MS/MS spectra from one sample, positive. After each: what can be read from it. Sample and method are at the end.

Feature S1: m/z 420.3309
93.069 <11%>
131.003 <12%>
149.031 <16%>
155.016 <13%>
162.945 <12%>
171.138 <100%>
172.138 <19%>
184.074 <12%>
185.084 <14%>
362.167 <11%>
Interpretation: Candidate ion formulas, none certain: C22H46NO6+, score 0.17. By mass alone: 171.138 C10H19O2+, 93.069 C7H9+. Observed at 8.6 min.

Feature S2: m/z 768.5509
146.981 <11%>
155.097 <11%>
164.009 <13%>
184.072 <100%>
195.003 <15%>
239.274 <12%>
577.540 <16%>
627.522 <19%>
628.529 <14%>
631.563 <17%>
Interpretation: Tentative composition C43H79NO8P+. Class: Glycerophospholipids. Confidence 0.74. Observed at 8.6 min.
Annotated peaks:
  m/z 164.009 C4H7NO4P+
  m/z 239.274 C17H35+
  m/z 628.529 C40H70NO4+
  m/z 631.563 C41H75O4+

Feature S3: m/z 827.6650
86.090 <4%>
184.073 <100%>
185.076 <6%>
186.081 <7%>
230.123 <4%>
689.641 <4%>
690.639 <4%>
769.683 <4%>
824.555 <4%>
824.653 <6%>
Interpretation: Tentative composition C47H92N2O7P+. Observed at 8.7 min.
Annotated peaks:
  m/z 690.639 C44H84NO4+

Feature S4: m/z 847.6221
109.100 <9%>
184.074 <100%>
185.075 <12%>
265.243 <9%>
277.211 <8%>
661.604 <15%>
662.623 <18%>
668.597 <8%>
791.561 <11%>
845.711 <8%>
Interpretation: A weak lead: PS 40:1, C46H88NO10P, [M+H]+. What was isolated is the M+1 isotope of that ion. Confidence 0.70. Observed at 9.1 min.

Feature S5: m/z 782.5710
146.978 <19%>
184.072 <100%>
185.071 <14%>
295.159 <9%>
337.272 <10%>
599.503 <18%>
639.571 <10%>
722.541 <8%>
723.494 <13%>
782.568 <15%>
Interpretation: Likely the lipid PC 36:4 (C44H80NO8P, [M+H]+). Confidence 0.74. Observed at 10.0 min.
Annotated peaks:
  m/z 337.272 C21H37O3+
  m/z 599.503 C39H67O4+
  m/z 639.571 C43H75O3+
  m/z 722.541 C42H77NO6P+ (C2H4O2 lost)
  m/z 723.494 C41H72O8P+ (C3H9N lost)
  m/z 782.568 C44H81NO8P+ precursor

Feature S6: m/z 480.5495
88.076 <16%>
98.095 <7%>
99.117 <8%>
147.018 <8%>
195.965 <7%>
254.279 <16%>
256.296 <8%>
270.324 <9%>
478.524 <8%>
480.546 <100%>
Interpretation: Tentative composition C33H70N+. Observed at 10.4 min.

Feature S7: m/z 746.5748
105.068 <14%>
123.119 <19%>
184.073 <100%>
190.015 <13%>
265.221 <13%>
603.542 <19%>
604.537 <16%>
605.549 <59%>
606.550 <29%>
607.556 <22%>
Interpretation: Tentative composition C41H81NO8P+. Class: Glycerophospholipids. Confidence 0.74. Observed at 10.5 min.
Annotated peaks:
  m/z 105.068 C8H9+
  m/z 603.542 C36H76O4P+
  m/z 604.537 C35H75NO4P+
  m/z 605.549 C39H73O4+

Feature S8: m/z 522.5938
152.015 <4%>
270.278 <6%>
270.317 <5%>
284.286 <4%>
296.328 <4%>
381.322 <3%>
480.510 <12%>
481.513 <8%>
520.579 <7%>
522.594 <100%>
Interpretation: Tentative composition C36H76N+. This scan alone may not settle the call. Observed at 10.8 min.

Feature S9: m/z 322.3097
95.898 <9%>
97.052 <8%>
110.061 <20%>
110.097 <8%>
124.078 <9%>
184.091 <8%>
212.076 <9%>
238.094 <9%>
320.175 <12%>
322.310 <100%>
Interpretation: By mass alone: 110.097 C7H12N+, 110.061 C6H8NO+. Observed at 11.0 min.

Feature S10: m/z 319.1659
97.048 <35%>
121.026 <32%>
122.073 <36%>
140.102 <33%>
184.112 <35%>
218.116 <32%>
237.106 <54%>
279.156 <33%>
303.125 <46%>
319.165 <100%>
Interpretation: Tentative composition C20H24NaO2+. Another ion of the same compound would help confirm this. Some main peaks are unassigned, so the spectrum may be mixed. Observed at 11.0 min.

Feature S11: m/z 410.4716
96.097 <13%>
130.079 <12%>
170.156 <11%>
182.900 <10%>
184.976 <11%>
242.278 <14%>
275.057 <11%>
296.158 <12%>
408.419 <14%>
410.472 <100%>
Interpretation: Tentative composition C28H60N+. Observed at 11.6 min.

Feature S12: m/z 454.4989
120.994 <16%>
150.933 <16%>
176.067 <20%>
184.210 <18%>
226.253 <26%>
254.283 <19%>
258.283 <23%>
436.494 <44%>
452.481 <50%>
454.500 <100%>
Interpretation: Tentative composition C30H64NO+. This scan alone may not settle the call. Some main peaks are unassigned, so the spectrum may be mixed. Observed at 11.8 min.

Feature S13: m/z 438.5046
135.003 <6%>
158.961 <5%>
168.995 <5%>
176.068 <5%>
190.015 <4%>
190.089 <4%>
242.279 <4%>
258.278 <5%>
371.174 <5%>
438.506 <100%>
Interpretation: Tentative composition C30H64N+. This scan alone may not settle the call. Observed at 12.2 min.

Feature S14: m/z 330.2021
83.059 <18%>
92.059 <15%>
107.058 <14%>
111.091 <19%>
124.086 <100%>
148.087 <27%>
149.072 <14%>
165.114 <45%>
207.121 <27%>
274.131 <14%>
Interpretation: Candidate ion formulas, none certain: C15H28N3O5+, score 0.13. By mass alone: 111.091 C6H11N2+. Observed at 13.2 min.

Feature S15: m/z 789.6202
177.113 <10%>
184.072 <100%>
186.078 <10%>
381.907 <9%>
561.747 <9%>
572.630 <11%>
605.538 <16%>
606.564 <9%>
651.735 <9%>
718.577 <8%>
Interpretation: Tentative composition C44H87NO8P+. What was isolated is the M+1 isotope of that ion. Confidence 0.55. Observed at 13.4 min.

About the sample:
Instrument: maXis
This injection: run type: blank
Dataset: 3D WinCF Tubes
